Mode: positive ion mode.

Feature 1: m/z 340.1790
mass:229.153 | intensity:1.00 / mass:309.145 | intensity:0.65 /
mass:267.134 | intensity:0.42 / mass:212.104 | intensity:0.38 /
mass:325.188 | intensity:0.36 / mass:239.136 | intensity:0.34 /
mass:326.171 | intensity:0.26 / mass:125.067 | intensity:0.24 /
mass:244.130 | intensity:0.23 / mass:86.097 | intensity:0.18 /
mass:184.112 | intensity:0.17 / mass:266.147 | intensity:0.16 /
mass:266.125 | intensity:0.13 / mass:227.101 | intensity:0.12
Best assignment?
Ion formula probably C18H22N5O2+. A better scan would help confirm this. It comes off at 54 s.

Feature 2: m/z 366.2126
mass:251.151 | intensity:1.00 / mass:223.153 | intensity:0.88 | ann:C11H19N4O+ /
mass:110.071 | intensity:0.72 | ann:C5H8N3+ / mass:178.135 | intensity:0.31 | ann:C12H18O+• /
mass:366.214 | intensity:0.20 | ann:C17H28N5O4+ (precursor) / mass:155.041 | intensity:0.18 /
mass:252.097 | intensity:0.13 | ann:C11H14N3O4+ / mass:86.101 | intensity:0.10 /
mass:116.069 | intensity:0.10 / mass:336.131 | intensity:0.08 /
mass:202.968 | intensity:0.08 / mass:141.103 | intensity:0.07 | ann:C7H13N2O+ /
mass:203.058 | intensity:0.07 / mass:252.154 | intensity:0.07
Which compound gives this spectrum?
Tentatively CC(C)CC(NC(=O)C(N)Cc1cnc[nH]1)C(=O)N1CCCC1C(=O)O or a related isomer (C17H27N5O4, [M+H]+). It comes off at 55 s.
Structure candidates for C17H27N5O4 [M+H]+, most likely first: CC(C)CC(NC(=O)C(N)Cc1cnc[nH]1)C(=O)N1CCCC1C(=O)O 0.10 | CCC(C)C(NC(=O)C(N)Cc1cnc[nH]1)C(=O)N1CCCC1C(=O)O 0.04 | CC(C)CC(N)C(=O)NC(Cc1cnc[nH]1)C(=O)N1CCCC1C(=O)O 0.04 | something else 0.82

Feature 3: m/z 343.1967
mass:229.153 | intensity:1.00 | ann:C11H21N2O3+ / mass:309.144 | intensity:0.72 /
mass:326.170 | intensity:0.49 | ann:C15H24N3O5+ loss of NH3 / mass:343.197 | intensity:0.47 | ann:C15H27N4O5+ (precursor) /
mass:267.135 | intensity:0.36 / mass:212.103 | intensity:0.26 | ann:C9H14N3O3+ /
mass:184.107 | intensity:0.25 | ann:C8H14N3O2+ / mass:239.140 | intensity:0.23 /
mass:284.158 | intensity:0.15 | ann:C13H22N3O4+ loss of C2H5NO / mass:325.179 | intensity:0.14 /
mass:110.070 | intensity:0.13 | ann:C5H8N3+ / mass:86.096 | intensity:0.09 | ann:C5H12N+ /
mass:129.104 | intensity:0.09 / mass:132.103 | intensity:0.07
Annotation?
Ion formula probably C15H27N4O5+. It comes off at 56 s.

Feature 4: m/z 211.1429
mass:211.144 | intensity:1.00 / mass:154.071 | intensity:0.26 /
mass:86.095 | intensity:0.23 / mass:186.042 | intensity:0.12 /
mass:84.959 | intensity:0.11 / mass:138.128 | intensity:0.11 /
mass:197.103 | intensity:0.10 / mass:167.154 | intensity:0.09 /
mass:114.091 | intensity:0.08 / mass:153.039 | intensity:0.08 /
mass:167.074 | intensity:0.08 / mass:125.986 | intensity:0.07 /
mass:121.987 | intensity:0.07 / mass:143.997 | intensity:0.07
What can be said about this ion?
Ion formula probably C11H19N2O2+. It comes off at 57 s.

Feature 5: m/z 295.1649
mass:164.093 | intensity:1.00 | ann:C9H12N2O+• / mass:86.095 | intensity:0.12 | ann:C5H12N+ /
mass:84.046 | intensity:0.10 / mass:279.149 | intensity:0.07 /
mass:231.109 | intensity:0.07 / mass:259.090 | intensity:0.07 /
mass:268.101 | intensity:0.06 / mass:226.118 | intensity:0.06 /
mass:82.054 | intensity:0.06 / mass:213.064 | intensity:0.06 /
mass:247.081 | intensity:0.06 / mass:283.191 | intensity:0.06 /
mass:175.123 | intensity:0.05 | ann:C11H15N2+ / mass:252.094 | intensity:0.05
Which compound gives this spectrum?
C15H23N2O4+; most likely C15H22N2O4 as [M+H]+. No structure assigned. It comes off at 57 s.

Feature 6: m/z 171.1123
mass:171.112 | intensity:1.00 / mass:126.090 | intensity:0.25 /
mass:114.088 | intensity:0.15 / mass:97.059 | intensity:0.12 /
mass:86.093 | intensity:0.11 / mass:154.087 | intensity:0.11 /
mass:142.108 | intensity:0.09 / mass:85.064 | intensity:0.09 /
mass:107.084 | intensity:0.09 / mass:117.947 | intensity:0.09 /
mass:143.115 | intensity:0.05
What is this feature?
[M+H]+ of C8H14N2O2; best candidate, uncertain: Levetiracetam, CCC(C(N)=O)N1CCCC1=O. It comes off at 60 s.

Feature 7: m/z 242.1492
mass:197.128 | intensity:1.00 | ann:C10H17N2O2+ loss of CH3NO / mass:225.122 | intensity:0.89 | ann:C11H17N2O3+ loss of NH3 /
mass:129.066 | intensity:0.44 | ann:C5H9N2O2+ / mass:84.044 | intensity:0.40 | ann:C4H6NO+ /
mass:86.097 | intensity:0.26 | ann:C5H12N+ / mass:198.125 | intensity:0.19 /
mass:143.066 | intensity:0.13 / mass:181.128 | intensity:0.11 /
mass:195.088 | intensity:0.11 | ann:C10H13NO3+• / mass:169.133 | intensity:0.11 | ann:C9H17N2O+ loss of C2H3NO2 /
mass:175.978 | intensity:0.10 / mass:120.077 | intensity:0.10 | ann:C3H10N3O2+ /
mass:214.015 | intensity:0.10 / mass:129.099 | intensity:0.09
Identity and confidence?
Tentatively CC(C)CC1NC(=O)C(CCC(N)=O)NC1=O or a related isomer (C11H19N3O3, [M+H]+). It comes off at 60 s.
Structure candidates for C11H19N3O3 [M+H]+, most likely first: CC(C)CC1NC(=O)C(CCC(N)=O)NC1=O 0.59 | 3-(5-butan-2-yl-3,6-dioxopiperazin-2-yl)propanamide, CCC(C)C1NC(=O)C(CCC(N)=O)NC1=O (in silico) 0.03 | something else 0.38

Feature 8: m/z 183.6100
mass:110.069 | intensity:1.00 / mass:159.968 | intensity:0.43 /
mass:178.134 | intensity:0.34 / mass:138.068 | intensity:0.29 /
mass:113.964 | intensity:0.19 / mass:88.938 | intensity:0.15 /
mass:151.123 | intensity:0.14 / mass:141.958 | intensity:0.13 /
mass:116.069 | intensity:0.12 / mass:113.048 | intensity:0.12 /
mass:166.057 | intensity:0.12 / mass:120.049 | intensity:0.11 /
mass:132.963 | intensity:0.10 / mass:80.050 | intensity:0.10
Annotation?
No formula scored well. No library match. It comes off at 62 s.

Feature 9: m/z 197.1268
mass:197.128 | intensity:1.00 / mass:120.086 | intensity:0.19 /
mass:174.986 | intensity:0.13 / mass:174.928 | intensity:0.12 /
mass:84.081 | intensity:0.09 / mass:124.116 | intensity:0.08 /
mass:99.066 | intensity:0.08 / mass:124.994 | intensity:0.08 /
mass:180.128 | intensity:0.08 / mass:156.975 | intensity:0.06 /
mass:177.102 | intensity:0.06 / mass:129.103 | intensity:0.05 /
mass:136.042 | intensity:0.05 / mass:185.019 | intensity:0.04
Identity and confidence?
Ion formula probably C10H17N2O2+. A better scan would help confirm this. It comes off at 63 s.

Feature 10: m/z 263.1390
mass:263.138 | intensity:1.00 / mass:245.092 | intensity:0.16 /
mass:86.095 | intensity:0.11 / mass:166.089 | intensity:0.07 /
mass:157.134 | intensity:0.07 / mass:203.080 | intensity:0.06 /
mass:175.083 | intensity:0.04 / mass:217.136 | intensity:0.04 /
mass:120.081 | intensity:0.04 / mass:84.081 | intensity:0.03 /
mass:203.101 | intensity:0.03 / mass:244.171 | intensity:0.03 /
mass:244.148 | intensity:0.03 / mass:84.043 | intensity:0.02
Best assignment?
Ion formula probably C14H19N2O3+. It comes off at 65 s.

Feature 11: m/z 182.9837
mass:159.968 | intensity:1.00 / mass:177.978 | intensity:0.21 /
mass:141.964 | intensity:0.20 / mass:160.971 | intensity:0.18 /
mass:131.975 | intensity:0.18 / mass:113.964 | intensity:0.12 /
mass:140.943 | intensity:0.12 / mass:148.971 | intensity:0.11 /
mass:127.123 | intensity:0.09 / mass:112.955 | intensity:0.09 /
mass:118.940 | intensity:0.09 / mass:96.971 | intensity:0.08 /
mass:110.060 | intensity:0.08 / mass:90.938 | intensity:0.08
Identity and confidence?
Likely inorganic or metal-containing ion. A better scan would help confirm this. It comes off at 66 s.

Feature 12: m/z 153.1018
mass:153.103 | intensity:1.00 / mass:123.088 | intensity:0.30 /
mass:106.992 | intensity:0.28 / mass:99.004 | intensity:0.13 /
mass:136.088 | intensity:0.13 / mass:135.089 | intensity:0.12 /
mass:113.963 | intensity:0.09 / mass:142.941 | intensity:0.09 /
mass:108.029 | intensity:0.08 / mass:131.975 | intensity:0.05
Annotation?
Ion formula probably C8H13N2O+. It comes off at 66 s.

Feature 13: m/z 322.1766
mass:120.081 | intensity:1.00 | ann:C8H10N+ / mass:219.150 | intensity:0.65 /
mass:223.105 | intensity:0.50 / mass:224.113 | intensity:0.16 | ann:C11H16N2O3+• /
mass:247.142 | intensity:0.15 | ann:C14H19N2O2+ loss of C2H5NO2 / mass:220.032 | intensity:0.11 /
mass:248.137 | intensity:0.10 | ann:C13H18N3O2+ loss of C3H6O2 / mass:249.159 | intensity:0.09 | ann:C14H21N2O2+ loss of C2H3NO2 /
mass:130.060 | intensity:0.09 | ann:C4H8N3O2+ / mass:181.132 | intensity:0.09 | ann:C10H17N2O+ /
mass:222.012 | intensity:0.09 / mass:177.093 | intensity:0.07 /
mass:239.978 | intensity:0.07 / mass:240.005 | intensity:0.07
Best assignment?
Likely Val-Phe-Gly, CC(C)C(N)C(=O)NC(Cc1ccccc1)C(=O)NCC(=O)O or a close isomer (C16H23N3O4, [M+H]+). A better scan would help confirm this. It comes off at 71 s.
Structure candidates for C16H23N3O4 [M+H]+, most likely first: Val-Phe-Gly, CC(C)C(N)C(=O)NC(Cc1ccccc1)C(=O)NCC(=O)O 0.73 | something else 0.27

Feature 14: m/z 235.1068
mass:120.079 | intensity:1.00 | ann:C8H10N+ / mass:235.107 | intensity:0.47 | ann:C12H15N2O3+ (precursor) /
mass:225.047 | intensity:0.20 / mass:207.107 | intensity:0.16 /
mass:150.104 | intensity:0.08 / mass:114.042 | intensity:0.08 /
mass:118.000 | intensity:0.08 / mass:144.076 | intensity:0.07 /
mass:207.247 | intensity:0.07 / mass:197.095 | intensity:0.06
What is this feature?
Tentatively CYCLO(-PHE-SER), O=C1NC(Cc2ccccc2)C(=O)NC1CO or a related isomer (C12H14N2O3, [M+H]+). A better scan would help confirm this. It comes off at 75 s.
Structure candidates for C12H14N2O3 [M+H]+, most likely first: CYCLO(-PHE-SER), O=C1NC(Cc2ccccc2)C(=O)NC1CO 0.67 | something else 0.33

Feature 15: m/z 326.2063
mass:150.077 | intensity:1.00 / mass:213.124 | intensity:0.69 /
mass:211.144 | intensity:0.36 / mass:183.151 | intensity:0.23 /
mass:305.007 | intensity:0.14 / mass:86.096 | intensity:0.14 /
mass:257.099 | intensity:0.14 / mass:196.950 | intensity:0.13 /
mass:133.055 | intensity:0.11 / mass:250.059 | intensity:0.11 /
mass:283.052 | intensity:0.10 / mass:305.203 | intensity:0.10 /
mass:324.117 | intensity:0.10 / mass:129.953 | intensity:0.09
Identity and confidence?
Composition C16H28N3O4+; not identified further. A better scan would help confirm this. It comes off at 76 s.

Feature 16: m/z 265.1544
mass:120.080 | intensity:1.00 | ann:C8H10N+ / mass:118.066 | intensity:0.15 /
mass:86.096 | intensity:0.12 | ann:C5H12N+ / mass:157.131 | intensity:0.08 /
mass:131.060 | intensity:0.07 | ann:C8H7N2+ / mass:158.134 | intensity:0.07 /
mass:248.055 | intensity:0.07 / mass:103.053 | intensity:0.06 | ann:C8H7+ /
mass:107.048 | intensity:0.06 | ann:C7H7O+ / mass:241.010 | intensity:0.05 /
mass:121.079 | intensity:0.05
Identity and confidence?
Likely Phenylalanylvaline, CC(C)C(NC(=O)C(N)Cc1ccccc1)C(=O)O or a close isomer (C14H20N2O3, [M+H]+). It comes off at 78 s.
Structure candidates for C14H20N2O3 [M+H]+, most likely first: Phenylalanylvaline, CC(C)C(NC(=O)C(N)Cc1ccccc1)C(=O)O 0.88 | something else 0.12

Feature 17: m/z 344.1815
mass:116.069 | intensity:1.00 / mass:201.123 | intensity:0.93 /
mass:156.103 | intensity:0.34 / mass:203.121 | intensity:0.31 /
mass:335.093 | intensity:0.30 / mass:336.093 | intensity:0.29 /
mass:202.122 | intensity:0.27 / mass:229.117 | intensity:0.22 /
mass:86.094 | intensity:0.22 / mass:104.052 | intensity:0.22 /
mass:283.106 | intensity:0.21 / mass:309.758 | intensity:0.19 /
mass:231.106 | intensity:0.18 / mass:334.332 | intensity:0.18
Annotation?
C15H26N3O6+; most likely C15H25N3O6 as [M+H]+. No structure assigned. It comes off at 80 s.

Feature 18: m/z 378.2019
mass:235.144 | intensity:1.00 | ann:C13H19N2O2+ / mass:116.070 | intensity:0.86 | ann:C5H10NO2+ /
mass:136.075 | intensity:0.62 | ann:C8H10NO+ / mass:263.138 | intensity:0.40 | ann:C14H19N2O3+ /
mass:279.134 | intensity:0.17 | ann:C14H19N2O4+ loss of C5H9NO / mass:236.147 | intensity:0.13 /
mass:264.141 | intensity:0.07 / mass:117.073 | intensity:0.05 /
mass:119.048 | intensity:0.04 | ann:C8H7O+ / mass:137.080 | intensity:0.03
What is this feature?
Likely Tyr-Val-Pro, CC(C)C(NC(=O)C(N)Cc1ccc(O)cc1)C(=O)N1CCCC1C(=O)O or a close isomer (C19H27N3O5, [M+H]+). Class: Carboxylic acids and derivatives. It comes off at 82 s.
Structure candidates for C19H27N3O5 [M+H]+, most likely first: Tyr-Val-Pro, CC(C)C(NC(=O)C(N)Cc1ccc(O)cc1)C(=O)N1CCCC1C(=O)O 0.70 | Val-Tyr-Pro, CC(C)C(N)C(=O)NC(Cc1ccc(O)cc1)C(=O)N1CCCC1C(=O)O 0.12 | something else 0.18

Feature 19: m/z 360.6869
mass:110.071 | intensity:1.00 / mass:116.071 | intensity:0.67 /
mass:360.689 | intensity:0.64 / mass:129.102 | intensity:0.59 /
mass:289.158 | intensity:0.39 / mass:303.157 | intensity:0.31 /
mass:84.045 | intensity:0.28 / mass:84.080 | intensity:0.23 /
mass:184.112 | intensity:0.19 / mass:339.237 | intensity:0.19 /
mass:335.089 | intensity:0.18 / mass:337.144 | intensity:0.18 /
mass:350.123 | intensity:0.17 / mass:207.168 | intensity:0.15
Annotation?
By mass alone: 116.071 C5H10NO2+, 84.080 C5H10N+, 84.045 C4H6NO+. No formula scored well. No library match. It comes off at 83 s.

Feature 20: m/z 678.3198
mass:678.315 | intensity:1.00 | ann:C29H44N9O10+ (precursor) / mass:235.082 | intensity:0.48 /
mass:304.103 | intensity:0.42 / mass:244.130 | intensity:0.38 /
mass:322.115 | intensity:0.30 / mass:294.118 | intensity:0.14 /
mass:435.196 | intensity:0.14 / mass:190.059 | intensity:0.12 /
mass:147.078 | intensity:0.10 | ann:C8H9N3+• / mass:417.187 | intensity:0.09 /
mass:436.204 | intensity:0.07 / mass:111.058 | intensity:0.07 /
mass:217.078 | intensity:0.07 / mass:218.051 | intensity:0.07
What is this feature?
Ion formula probably C29H44N9O10+. It comes off at 85 s.

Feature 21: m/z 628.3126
mass:628.311 | intensity:1.00 | ann:C27H46N7O8S+ (precursor) / mass:244.165 | intensity:0.43 | ann:C11H22N3O3+ /
mass:115.085 | intensity:0.08 | ann:C5H11N2O+ / mass:314.117 | intensity:0.07 /
mass:104.052 | intensity:0.07 | ann:C4H10NS+ / mass:129.130 | intensity:0.06 /
mass:316.197 | intensity:0.06 | ann:C13H26N5O4+ / mass:349.096 | intensity:0.06 /
mass:155.078 | intensity:0.05 / mass:129.102 | intensity:0.05 | ann:C6H13N2O+ /
mass:147.115 | intensity:0.04 / mass:327.125 | intensity:0.04 /
mass:353.068 | intensity:0.04 / mass:175.108 | intensity:0.04 | ann:C7H15N2O3+
Identity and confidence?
C27H46N7O8S+; most likely C27H45N7O8S as [M+H]+. No structure assigned. A better scan would help confirm this. It comes off at 85 s.
Structure candidates for C27H45N7O8S [M+H]+, most likely first: CSCCC(NC(=O)C(C)NC(=O)C1CCC(=O)N1)C(=O)NC(C)C(=O)N1CCCC1C(=O)NC(CCCCN)C(=O)O (in silico) 0.16 | something else 0.84

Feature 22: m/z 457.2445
mass:261.124 | intensity:1.00 | ann:C14H17N2O3+ / mass:197.128 | intensity:0.76 | ann:C10H17N2O2+ /
mass:360.687 | intensity:0.45 / mass:136.075 | intensity:0.26 | ann:C8H10NO+ /
mass:107.049 | intensity:0.12 | ann:C7H7O+ / mass:155.080 | intensity:0.12 /
mass:262.121 | intensity:0.11 | ann:C18H16NO+ / mass:455.233 | intensity:0.11 /
mass:154.079 | intensity:0.11 / mass:361.192 | intensity:0.09 | ann:C23H25N2O2+ loss of CH8N2O3 /
mass:113.067 | intensity:0.06 / mass:141.139 | intensity:0.05 | ann:C8H17N2+ /
mass:188.106 | intensity:0.05 | ann:C12H14NO+ / mass:138.107 | intensity:0.05
Annotation?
Tentatively Mabetailiamide, CC(C)C1NC(=O)C2CCCN2C(=O)C(Cc2ccc(O)cc2)NC(=O)C2CCCN2C1=O or a related isomer (C24H32N4O5, [M+H]+). Class: Carboxylic acids and derivatives. It comes off at 91 s.
Structure candidates for C24H32N4O5 [M+H]+, most likely first: Mabetailiamide, CC(C)C1NC(=O)C2CCCN2C(=O)C(Cc2ccc(O)cc2)NC(=O)C2CCCN2C1=O 0.50 | something else 0.50

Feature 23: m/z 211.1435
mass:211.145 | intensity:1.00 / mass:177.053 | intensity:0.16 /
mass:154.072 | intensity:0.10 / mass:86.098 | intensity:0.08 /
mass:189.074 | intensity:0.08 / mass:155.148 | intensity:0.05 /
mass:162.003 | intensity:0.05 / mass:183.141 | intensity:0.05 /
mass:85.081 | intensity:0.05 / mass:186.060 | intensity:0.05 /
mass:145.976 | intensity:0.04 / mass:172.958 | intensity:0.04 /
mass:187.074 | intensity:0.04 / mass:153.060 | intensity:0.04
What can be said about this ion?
C11H19N2O2+; most likely C11H18N2O2 as [M+H]+. No structure assigned. It comes off at 92 s.

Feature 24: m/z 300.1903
mass:116.070 | intensity:1.00 | ann:C5H10NO2+ / mass:157.133 | intensity:0.82 | ann:C8H17N2O+ /
mass:185.124 | intensity:0.39 / mass:102.056 | intensity:0.15 /
mass:86.098 | intensity:0.13 / mass:170.060 | intensity:0.13 /
mass:281.075 | intensity:0.11 / mass:279.976 | intensity:0.10 /
mass:234.921 | intensity:0.10 / mass:212.954 | intensity:0.10 /
mass:136.077 | intensity:0.09 / mass:273.103 | intensity:0.09 /
mass:139.009 | intensity:0.08 / mass:257.243 | intensity:0.08
What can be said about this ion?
C14H26N3O4+; most likely C14H25N3O4 as [M+H]+. No structure assigned. A better scan would help confirm this. It comes off at 93 s.

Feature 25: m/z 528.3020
mass:528.301 | intensity:1.00 | ann:C24H42N5O8+ (precursor) / mass:217.117 | intensity:0.93 | ann:C9H17N2O4+ /
mass:312.194 | intensity:0.88 | ann:C17H28O5+• / mass:318.160 | intensity:0.47 | ann:C8H24N5O8+ /
mass:183.147 | intensity:0.46 / mass:199.107 | intensity:0.28 | ann:C9H15N2O3+ /
mass:211.143 | intensity:0.22 | ann:C11H19N2O2+ / mass:313.201 | intensity:0.19 | ann:C17H29O5+ /
mass:432.891 | intensity:0.18 / mass:319.170 | intensity:0.18 /
mass:215.139 | intensity:0.17 | ann:C10H19N2O3+ / mass:457.274 | intensity:0.15 | ann:C22H39N3O7+• /
mass:341.227 | intensity:0.14 | ann:C14H33N2O7+ / mass:365.223 | intensity:0.13 | ann:C23H29N2O2+
What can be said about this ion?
C24H42N5O8+; most likely C24H41N5O8 as [M+H]+. No structure assigned. Class: Polypeptides. A better scan would help confirm this. It comes off at 97 s.

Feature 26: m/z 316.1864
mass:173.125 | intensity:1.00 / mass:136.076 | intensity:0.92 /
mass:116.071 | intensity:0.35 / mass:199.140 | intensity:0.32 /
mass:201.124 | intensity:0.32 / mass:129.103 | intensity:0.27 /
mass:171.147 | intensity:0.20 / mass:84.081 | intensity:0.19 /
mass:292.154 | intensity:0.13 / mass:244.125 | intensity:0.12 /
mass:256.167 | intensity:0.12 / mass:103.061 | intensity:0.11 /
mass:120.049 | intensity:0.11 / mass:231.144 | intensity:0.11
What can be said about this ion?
Composition C14H26N3O5+; not identified further. A better scan would help confirm this. It comes off at 98 s.

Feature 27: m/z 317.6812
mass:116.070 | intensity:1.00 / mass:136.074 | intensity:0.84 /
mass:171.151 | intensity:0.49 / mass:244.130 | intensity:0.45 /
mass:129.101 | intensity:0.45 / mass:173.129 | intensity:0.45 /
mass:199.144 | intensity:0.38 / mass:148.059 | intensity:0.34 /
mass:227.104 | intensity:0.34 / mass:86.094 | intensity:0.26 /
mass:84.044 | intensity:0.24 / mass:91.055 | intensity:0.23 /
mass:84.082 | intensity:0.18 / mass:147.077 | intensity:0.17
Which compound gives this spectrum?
By mass alone: 116.070 C5H10NO2+, 91.055 C7H7+, 84.082 C5H10N+, 84.044 C4H6NO+. No formula scored well. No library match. It comes off at 99 s.

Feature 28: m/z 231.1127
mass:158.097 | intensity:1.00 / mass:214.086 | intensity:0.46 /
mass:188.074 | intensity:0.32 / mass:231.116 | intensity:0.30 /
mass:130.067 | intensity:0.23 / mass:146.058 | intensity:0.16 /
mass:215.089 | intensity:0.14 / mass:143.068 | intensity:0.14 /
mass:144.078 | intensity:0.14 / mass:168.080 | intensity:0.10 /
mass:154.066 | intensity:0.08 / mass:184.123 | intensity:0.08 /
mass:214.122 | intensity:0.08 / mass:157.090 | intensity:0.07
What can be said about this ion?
Composition C13H15N2O2+; not identified further. A better scan would help confirm this. It comes off at 100 s.

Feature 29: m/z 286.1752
mass:116.069 | intensity:1.00 | ann:C5H10NO2+ / mass:143.117 | intensity:0.57 | ann:C7H15N2O+ /
mass:86.096 | intensity:0.46 | ann:C5H12N+ / mass:188.068 | intensity:0.30 /
mass:82.069 | intensity:0.17 / mass:193.184 | intensity:0.15 /
mass:171.113 | intensity:0.13 | ann:C8H15N2O2+ / mass:205.018 | intensity:0.12 /
mass:233.100 | intensity:0.11 / mass:113.067 | intensity:0.10 /
mass:174.110 | intensity:0.10 / mass:144.120 | intensity:0.09 /
mass:195.112 | intensity:0.09 | ann:C10H15N2O2+ loss of C3H9NO2 / mass:184.973 | intensity:0.08
Identity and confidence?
C13H24N3O4+; most likely C13H23N3O4 as [M+H]+. No structure assigned. Class: Carboxylic acids and derivatives. It comes off at 104 s.
Structure candidates for C13H23N3O4 [M+H]+, most likely first: CC(C)CC(N)C(=O)NCC(=O)N1CCCC1C(=O)O 0.15 | Gly-Ile-Pro, CCC(C)C(NC(=O)CN)C(=O)N1CCCC1C(=O)O 0.13 | Gly-Leu-Pro, CC(C)CC(NC(=O)CN)C(=O)N1CCCC1C(=O)O 0.12 | Ile-Gly-Pro, CCC(C)C(N)C(=O)NCC(=O)N1CCCC1C(=O)O 0.07 | Ala-Val-Pro, CC(N)C(=O)NC(C(=O)N1CCCC1C(=O)O)C(C)C 0.06 | something else 0.47

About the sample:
Study organism: Homo sapiens
MS platform: maXis
Study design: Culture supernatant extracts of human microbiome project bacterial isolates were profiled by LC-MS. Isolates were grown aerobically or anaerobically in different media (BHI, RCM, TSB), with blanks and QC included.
Strain: Prevotella denticola F0289, Oral Taxon 291
Method: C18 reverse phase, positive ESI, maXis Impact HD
Setting: anaerobic
Medium: tryptic soy broth
Material: culture supernatant
Extract: SPE, 100% methanol elution
Study: HMP cultures full set
Repository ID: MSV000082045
